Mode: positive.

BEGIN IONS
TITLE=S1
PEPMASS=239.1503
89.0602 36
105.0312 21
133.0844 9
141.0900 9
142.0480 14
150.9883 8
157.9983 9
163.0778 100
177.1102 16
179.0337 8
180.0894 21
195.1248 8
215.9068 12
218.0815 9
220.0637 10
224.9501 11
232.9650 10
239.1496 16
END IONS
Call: Ion formula probably C10H23O6+. A better scan would help confirm this. Much of the strong signal is not assigned to this ion. tR 1.0 min.

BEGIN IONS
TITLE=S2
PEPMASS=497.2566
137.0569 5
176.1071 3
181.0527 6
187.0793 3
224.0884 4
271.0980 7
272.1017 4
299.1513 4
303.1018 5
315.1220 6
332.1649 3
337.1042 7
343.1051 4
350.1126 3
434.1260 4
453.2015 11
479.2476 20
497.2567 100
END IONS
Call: Mass differences fit H2O to 479.2476. No formula scored well. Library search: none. tR 2.4 min.

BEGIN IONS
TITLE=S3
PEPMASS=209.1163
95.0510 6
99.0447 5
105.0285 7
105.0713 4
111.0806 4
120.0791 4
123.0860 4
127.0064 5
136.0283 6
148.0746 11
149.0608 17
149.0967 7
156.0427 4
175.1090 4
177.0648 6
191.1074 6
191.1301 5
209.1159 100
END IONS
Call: By mass alone: 149.0967 C10H13O+, 111.0806 C7H11O+, 99.0447 C5H7O2+. No formula scored well. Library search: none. tR 2.5 min.

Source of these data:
Species: Homo sapiens
Mass spectrometer: maXis
Sample: material: feces
Project: Danone fermentation study
Keywords: fecal, fermentation, fermented foods
